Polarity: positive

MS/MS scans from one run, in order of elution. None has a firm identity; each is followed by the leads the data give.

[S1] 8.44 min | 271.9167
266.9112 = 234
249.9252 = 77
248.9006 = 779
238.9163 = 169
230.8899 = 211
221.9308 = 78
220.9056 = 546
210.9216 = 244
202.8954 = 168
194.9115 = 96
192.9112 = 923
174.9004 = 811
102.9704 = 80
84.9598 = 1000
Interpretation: Likely inorganic or metal-containing ion.

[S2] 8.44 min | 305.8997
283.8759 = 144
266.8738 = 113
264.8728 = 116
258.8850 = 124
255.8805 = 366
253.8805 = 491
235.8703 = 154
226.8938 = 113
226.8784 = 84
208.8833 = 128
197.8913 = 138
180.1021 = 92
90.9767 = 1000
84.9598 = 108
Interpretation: Likely inorganic or metal-containing ion.

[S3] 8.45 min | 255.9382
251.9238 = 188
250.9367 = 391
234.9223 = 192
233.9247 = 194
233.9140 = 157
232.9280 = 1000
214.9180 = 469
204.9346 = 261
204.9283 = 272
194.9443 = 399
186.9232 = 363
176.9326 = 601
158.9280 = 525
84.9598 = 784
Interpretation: Likely inorganic or metal-containing ion.

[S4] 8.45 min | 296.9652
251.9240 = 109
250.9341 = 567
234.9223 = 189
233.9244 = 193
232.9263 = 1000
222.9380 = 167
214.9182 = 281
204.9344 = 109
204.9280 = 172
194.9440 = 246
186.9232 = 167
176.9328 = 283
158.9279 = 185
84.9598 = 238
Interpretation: Likely inorganic or metal-containing ion.

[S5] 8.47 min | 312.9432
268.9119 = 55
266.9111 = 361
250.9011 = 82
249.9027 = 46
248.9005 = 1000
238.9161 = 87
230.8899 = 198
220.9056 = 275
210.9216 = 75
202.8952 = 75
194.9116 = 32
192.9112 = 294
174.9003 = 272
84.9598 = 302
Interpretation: Likely inorganic or metal-containing ion.

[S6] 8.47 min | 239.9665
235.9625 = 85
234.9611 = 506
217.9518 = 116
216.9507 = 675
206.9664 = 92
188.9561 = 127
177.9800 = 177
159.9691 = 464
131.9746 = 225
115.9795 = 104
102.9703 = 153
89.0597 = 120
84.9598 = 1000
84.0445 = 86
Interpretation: Likely inorganic or metal-containing ion.

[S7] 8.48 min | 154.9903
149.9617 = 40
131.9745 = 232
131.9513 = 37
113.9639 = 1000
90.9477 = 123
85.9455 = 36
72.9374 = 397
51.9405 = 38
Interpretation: Likely inorganic or metal-containing ion.

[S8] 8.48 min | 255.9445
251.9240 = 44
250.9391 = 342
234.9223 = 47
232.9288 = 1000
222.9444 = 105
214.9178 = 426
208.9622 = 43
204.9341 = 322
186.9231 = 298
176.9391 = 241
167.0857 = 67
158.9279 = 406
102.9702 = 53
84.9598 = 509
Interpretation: Likely inorganic or metal-containing ion.
